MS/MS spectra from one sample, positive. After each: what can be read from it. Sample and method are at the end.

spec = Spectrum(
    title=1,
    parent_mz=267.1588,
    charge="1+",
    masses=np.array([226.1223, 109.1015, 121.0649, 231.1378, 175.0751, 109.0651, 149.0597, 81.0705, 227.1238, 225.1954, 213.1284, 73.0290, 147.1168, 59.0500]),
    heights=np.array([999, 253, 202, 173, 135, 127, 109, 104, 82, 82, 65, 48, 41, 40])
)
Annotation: Composition C15H23O4+; not identified further. Some main peaks are unassigned, so the spectrum may be mixed. It comes off at 665 s.

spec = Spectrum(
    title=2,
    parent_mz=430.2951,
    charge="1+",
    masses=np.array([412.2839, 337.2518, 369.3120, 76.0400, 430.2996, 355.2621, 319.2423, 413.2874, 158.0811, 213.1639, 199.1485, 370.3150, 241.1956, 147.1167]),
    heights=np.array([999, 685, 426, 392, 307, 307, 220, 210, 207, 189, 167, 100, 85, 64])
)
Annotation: Tentatively glycocholic acid, CC(CCC(=O)NCC(=O)O)C1CCC2C3C(O)CC4CC(O)CCC4(C)C3CC(O)C12C (C26H43NO6, [M+H-2H2O]+). Class: Steroids and steroid derivatives. It comes off at 659 s.
Ranked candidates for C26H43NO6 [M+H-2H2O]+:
  glycocholic acid, CC(CCC(=O)NCC(=O)O)C1CCC2C3C(O)CC4CC(O)CCC4(C)C3CC(O)C12C: 52%
  CC(CCC(=O)NCC(=O)O)C1CCC2C3(O)CCC4CC(O)CCC4(C)C3CC(O)C12C: 7%
  something else: 41%
Annotated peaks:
  76.0400 = C2H6NO2+
  147.1167 = C11H15+
  158.0811 = C7H12NO3+
  199.1485 = C15H19+
  213.1639 = C16H21+
  241.1956 = C18H25+
  319.2423 = C24H31+
  337.2518 = C24H33O+
  355.2621 = C24H35O2+
  412.2839 = C26H38NO3+
  430.2996 = C26H40NO4+ (precursor)

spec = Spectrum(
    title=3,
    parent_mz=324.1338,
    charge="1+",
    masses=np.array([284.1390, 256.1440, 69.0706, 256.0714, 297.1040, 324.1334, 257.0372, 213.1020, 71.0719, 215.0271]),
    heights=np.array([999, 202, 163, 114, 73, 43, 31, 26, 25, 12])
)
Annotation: Losses from the precursor: C5H8 to 256.0714. Candidate ion formulas, none certain: C18H18N3O3+ (77% of fragment height). Top candidate: [M+H]+ of C18H17N3O3. If C18H18N3O3+: fragment formulas: 256.0714 C13H10N3O3+, 69.0706 C5H9+. It comes off at 664 s.

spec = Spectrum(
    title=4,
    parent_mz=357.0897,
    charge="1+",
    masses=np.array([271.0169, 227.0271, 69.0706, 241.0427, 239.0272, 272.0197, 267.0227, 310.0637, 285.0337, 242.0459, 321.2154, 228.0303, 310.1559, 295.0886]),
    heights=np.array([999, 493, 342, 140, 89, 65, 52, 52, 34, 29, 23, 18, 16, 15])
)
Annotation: Candidate ion formulas, none certain: C18H17N2O4S+ (80% of fragment height). Top candidate: [M+H]+ of C18H16N2O4S. If C18H17N2O4S+: fragment formulas: 271.0169 C13H7N2O3S+, 241.0427 C13H9N2OS+, 239.0272 C13H7N2OS+, 227.0271 C12H7N2OS+, 69.0706 C5H9+. It comes off at 655 s.

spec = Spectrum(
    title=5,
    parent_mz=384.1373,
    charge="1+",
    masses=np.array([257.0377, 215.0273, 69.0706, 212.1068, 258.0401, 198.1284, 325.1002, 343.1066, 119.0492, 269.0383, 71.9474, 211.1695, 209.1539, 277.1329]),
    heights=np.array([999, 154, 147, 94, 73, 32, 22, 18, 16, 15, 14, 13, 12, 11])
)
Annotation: Candidate ion formulas, none certain: C20H22N3O3S+ (82% of fragment height). Top candidate: [M+H]+ of C20H21N3O3S. If C20H22N3O3S+: fragments: 257.0377 C13H9N2O2S+, 215.0273 C11H7N2OS+, 69.0706 C5H9+. It comes off at 665 s.

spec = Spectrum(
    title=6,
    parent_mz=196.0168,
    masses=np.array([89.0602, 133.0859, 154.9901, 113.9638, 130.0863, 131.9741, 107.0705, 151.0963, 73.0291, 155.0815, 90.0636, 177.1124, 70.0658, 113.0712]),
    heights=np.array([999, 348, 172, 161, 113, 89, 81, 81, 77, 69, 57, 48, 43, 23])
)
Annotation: Unknown. It comes off at 656 s.

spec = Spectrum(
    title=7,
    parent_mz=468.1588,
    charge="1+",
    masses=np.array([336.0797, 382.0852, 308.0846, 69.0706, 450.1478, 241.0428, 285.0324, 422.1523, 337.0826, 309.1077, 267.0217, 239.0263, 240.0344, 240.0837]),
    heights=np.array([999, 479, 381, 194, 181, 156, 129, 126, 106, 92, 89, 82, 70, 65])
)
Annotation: Best ion formula, uncertain: C24H26N3O5S+. It comes off at 657 s.
Annotated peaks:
  69.0706 = C5H9+
  239.0263 = C13H7N2OS+
  240.0837 = C15H14NS+
  241.0428 = C13H9N2OS+
  285.0324 = C14H9N2O3S+
  308.0846 = C17H14N3OS+
  336.0797 = C18H14N3O2S+
  382.0852 = C19H16N3O4S+
  422.1523 = C23H24N3O3S+
  450.1478 = C24H24N3O4S+

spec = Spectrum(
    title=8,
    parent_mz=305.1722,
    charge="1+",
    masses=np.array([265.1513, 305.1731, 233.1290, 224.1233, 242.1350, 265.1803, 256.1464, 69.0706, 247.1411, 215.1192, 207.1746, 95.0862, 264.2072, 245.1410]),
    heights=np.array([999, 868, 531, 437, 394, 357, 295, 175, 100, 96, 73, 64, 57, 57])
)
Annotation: Composition C16H26NaO4+; not identified further. Another ion of the same compound would help confirm this. Some main peaks are unassigned, so the spectrum may be mixed. It comes off at 661 s.

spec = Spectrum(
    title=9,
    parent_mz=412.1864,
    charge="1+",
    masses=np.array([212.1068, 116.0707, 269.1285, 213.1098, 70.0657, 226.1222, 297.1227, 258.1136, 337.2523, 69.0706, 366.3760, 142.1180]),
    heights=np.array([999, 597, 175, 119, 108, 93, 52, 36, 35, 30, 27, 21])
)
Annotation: Best ion formula, uncertain: C22H26N3O5+. It comes off at 660 s.
Ranked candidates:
  Cc1ccc(C(=O)c2ccc(CC(=O)NCC(=O)N3CCCC3C(=O)O)n2C)cc1 as [M+H]+ (in silico): 10%
  O=C(NCC(=O)N1CCCC1C(=O)O)OCC1c2ccccc2-c2ccccc21 as [M+NH4]+: 8%
  something else: 82%
Annotated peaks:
  70.0657 = C4H8N+
  116.0707 = C5H10NO2+
  212.1068 = C14H14NO+
  226.1222 = C15H16NO+
  269.1285 = C16H17N2O2+
  297.1227 = C17H17N2O3+

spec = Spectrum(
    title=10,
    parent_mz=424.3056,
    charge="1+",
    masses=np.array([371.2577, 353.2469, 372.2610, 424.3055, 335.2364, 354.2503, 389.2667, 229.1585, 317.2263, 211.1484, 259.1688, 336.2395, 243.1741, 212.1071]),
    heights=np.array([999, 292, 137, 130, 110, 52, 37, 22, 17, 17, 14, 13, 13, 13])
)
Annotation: Likely 3-Dehydrocholic acid, CC(CCC(=O)O)C1CCC2C3C(O)CC4CC(=O)CCC4(C)C3CC(O)C12C or a close isomer (C24H38O5, [M+NH4]+). Class: Steroids and steroid derivatives. It comes off at 659 s.
Ranked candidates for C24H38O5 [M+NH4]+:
  3-Dehydrocholic acid, CC(CCC(=O)O)C1CCC2C3C(O)CC4CC(=O)CCC4(C)C3CC(O)C12C: 39%
  something else: 61%
Annotated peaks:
  335.2364 = C24H31O+
  353.2469 = C24H33O2+
  371.2577 = C24H35O3+
  424.3055 = C24H42NO5+ (precursor)

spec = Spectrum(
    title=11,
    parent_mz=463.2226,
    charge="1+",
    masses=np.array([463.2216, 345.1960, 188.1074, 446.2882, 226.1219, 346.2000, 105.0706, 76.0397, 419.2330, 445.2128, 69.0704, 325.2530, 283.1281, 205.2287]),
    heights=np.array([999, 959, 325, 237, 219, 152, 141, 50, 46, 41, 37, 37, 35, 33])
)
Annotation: Candidate ion formulas, none certain: C27H31N2O5+ (80% of fragment height); C19H35N4O7S+ (83% of fragment height). Top candidate: [M+H]+ of C27H30N2O5. If C27H31N2O5+: main product ions: 445.2128 C27H29N2O4+, 419.2330 C26H31N2O3+, 345.1960 C23H25N2O+, 226.1219 C15H16NO+, 188.1074 C12H14NO+, 105.0706 C8H9+, 76.0397 C2H6NO2+. It comes off at 654 s.

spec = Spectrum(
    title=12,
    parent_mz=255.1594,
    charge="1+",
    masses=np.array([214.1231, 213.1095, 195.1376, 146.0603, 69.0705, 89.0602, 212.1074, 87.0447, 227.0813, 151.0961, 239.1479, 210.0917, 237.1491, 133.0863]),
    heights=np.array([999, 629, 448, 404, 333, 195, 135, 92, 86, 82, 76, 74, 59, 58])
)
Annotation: Best ion formula, uncertain: C14H23O4+. The call may need more than this one scan. It comes off at 658 s.

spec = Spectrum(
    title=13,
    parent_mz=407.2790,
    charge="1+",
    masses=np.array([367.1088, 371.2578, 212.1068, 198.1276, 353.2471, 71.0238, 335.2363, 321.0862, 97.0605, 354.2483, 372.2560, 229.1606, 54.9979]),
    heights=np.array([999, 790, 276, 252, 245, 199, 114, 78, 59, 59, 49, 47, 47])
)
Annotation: Best ion formula, uncertain: C24H39O5+. Some main peaks are unassigned, so the spectrum may be mixed. It comes off at 660 s.

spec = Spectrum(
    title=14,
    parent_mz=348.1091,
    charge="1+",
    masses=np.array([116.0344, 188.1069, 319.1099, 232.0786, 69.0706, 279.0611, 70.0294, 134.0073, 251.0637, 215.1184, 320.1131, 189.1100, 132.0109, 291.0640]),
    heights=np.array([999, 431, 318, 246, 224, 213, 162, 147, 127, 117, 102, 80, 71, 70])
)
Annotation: Fragments with one fitting formula: 116.0344 C4H6NO3+, 70.0294 C3H4NO+, 69.0706 C5H9+. It comes off at 658 s.

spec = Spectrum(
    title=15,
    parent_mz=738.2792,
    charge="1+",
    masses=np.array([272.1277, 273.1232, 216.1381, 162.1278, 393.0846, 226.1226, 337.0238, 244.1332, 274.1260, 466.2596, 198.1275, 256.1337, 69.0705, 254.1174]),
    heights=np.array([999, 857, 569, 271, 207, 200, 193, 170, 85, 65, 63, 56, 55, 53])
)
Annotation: Fragments with one fitting formula: 162.1278 C11H16N+, 69.0705 C5H9+. It comes off at 665 s.

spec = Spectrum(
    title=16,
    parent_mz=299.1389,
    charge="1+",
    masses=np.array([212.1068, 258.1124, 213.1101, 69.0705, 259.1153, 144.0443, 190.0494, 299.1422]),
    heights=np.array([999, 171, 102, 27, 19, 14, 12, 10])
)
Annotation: Best ion formula, uncertain: C17H19N2O3+. It comes off at 661 s.
Annotated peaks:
  212.1068 = C14H14NO+
  258.1124 = C15H16NO3+
  299.1422 = C17H19N2O3+ (precursor)

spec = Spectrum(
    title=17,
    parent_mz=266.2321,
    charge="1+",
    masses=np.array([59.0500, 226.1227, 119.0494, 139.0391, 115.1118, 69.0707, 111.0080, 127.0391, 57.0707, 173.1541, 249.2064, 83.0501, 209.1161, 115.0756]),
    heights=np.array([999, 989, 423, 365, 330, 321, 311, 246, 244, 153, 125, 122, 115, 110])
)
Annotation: Best ion formula, uncertain: C13H32NO4+. It comes off at 660 s.
Annotated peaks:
  57.0707 = C4H9+
  59.0500 = C3H7O+
  69.0707 = C5H9+
  83.0501 = C5H7O+
  115.0756 = C6H11O2+
  115.1118 = C7H15O+
  173.1541 = C10H21O2+
  249.2064 = C13H29O4+

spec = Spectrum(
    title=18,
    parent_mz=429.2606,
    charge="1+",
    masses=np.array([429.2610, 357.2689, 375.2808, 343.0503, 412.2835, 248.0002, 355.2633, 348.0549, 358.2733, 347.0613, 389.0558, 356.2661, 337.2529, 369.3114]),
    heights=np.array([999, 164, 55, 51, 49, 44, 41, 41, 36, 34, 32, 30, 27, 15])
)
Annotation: Composition C24H38NaO5+; not identified further. Another ion of the same compound would help confirm this. It comes off at 663 s.

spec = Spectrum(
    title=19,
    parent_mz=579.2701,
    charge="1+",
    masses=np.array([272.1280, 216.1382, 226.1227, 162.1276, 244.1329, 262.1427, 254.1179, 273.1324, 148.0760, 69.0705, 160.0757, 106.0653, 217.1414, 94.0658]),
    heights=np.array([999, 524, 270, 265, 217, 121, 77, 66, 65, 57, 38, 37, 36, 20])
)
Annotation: Fragments with one fitting formula: 162.1276 C11H16N+, 69.0705 C5H9+. Candidate ion formulas, none certain: C32H39N2O8+ (91% of fragment height). It comes off at 663 s.

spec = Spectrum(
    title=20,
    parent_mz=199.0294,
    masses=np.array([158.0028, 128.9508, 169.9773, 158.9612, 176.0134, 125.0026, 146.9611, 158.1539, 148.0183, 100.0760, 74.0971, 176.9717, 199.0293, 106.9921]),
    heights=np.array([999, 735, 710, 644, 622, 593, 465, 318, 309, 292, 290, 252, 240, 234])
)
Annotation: Reads as iron adduct ion (FeC7H13NO2+). It comes off at 655 s.

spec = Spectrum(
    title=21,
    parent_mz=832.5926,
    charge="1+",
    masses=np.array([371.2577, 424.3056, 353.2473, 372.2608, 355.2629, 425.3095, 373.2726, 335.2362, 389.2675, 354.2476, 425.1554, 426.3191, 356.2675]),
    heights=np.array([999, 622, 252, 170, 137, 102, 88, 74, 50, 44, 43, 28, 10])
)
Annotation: Best ion formula, uncertain: C48H82NO10+. It comes off at 661 s.
Annotated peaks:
  335.2362 = C24H31O+
  353.2473 = C24H33O2+
  354.2476 = C16H36NO7+
  355.2629 = C24H35O2+
  371.2577 = C24H35O3+
  373.2726 = C24H37O3+
  389.2675 = C24H37O4+
  424.3056 = C24H42NO5+

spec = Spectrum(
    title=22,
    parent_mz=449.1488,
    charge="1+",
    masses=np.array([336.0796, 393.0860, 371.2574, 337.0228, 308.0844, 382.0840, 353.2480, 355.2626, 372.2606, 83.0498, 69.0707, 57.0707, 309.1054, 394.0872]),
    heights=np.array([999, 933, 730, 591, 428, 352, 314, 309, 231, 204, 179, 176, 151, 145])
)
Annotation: Losses from the precursor: C4H8 to 393.0860. Fragments with one fitting formula: 83.0498 C5H7O+, 69.0707 C5H9+, 57.0707 C4H9+. It comes off at 660 s.

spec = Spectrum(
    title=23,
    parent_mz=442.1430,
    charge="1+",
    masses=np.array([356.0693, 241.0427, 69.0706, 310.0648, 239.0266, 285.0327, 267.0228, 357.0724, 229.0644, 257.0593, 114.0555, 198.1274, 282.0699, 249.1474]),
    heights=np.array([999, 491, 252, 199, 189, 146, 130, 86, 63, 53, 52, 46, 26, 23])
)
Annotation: Fragments with one fitting formula: 114.0555 C5H8NO2+, 69.0706 C5H9+. Candidate ion formulas, none certain: C22H24N3O5S+ (95% of fragment height). It comes off at 654 s.

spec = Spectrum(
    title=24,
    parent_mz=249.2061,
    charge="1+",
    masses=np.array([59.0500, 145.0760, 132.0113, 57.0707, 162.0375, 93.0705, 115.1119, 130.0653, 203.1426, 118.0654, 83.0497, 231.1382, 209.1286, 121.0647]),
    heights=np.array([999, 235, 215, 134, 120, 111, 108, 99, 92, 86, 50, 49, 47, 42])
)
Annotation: C13H29O4+; most likely C13H28O4 as [M+H]+. No structure assigned. Class: Organooxygen compounds. It comes off at 659 s.
Annotated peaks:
  57.0707 = C4H9+
  59.0500 = C3H7O+
  83.0497 = C5H7O+
  93.0705 = C7H9+
  115.1119 = C7H15O+

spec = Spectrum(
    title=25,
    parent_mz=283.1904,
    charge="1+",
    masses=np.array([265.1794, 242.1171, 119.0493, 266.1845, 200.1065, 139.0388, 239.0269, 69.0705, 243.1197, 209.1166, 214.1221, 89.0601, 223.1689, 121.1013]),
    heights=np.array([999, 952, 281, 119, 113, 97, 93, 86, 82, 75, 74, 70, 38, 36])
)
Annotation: C16H27O4+; most likely C16H26O4 as [M+H]+. No structure assigned. It comes off at 659 s.
Annotated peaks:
  69.0705 = C5H9+
  119.0493 = C8H7O+
  139.0388 = C7H7O3+
  209.1166 = C12H17O3+
  265.1794 = C16H25O3+

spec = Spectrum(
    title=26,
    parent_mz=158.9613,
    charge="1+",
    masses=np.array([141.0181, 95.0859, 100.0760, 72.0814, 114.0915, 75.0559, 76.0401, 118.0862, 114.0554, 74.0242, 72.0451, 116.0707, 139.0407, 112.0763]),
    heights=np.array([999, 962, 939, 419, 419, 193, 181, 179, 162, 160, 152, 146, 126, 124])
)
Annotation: No confident match or formula. It comes off at 658 s.

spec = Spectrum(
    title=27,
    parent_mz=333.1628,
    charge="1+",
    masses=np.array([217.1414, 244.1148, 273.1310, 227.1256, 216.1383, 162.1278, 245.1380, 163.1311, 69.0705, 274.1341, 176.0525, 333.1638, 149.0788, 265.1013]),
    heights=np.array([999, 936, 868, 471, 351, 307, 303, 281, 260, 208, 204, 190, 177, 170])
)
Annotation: Losses from the precursor: C5H8 to 265.1013. Fragments with one fitting formula: 162.1278 C11H16N+, 69.0705 C5H9+. It comes off at 665 s.

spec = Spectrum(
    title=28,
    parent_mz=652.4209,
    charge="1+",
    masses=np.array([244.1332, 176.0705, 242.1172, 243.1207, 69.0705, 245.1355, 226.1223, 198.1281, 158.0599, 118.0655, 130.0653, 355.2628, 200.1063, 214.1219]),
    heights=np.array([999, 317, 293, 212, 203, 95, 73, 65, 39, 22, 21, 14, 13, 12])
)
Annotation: Fragments with one fitting formula: 69.0705 C5H9+. Candidate ion formulas, none certain: C34H63NNaO7S+ (96% of fragment height). It comes off at 662 s.

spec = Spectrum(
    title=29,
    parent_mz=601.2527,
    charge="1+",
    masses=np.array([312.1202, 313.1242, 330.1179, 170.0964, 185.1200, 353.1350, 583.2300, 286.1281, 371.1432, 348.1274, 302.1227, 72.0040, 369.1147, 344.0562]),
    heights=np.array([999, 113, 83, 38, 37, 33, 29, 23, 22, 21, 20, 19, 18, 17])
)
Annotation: Candidate ion formulas, none certain: C32H38N2NaO8+ (79% of fragment height). It comes off at 664 s.

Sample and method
Organisms in the study include: Maribacter ulvicola strain DSM 15366, Algoriphagus sp. PR1, Zobellia uliginosa, Labrenzia sp. 011
Medium: marine broth
Extract: SPE with methanol steps (20, 50, 100%)
Project: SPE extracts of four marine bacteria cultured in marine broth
Keywords: Marine bacteria
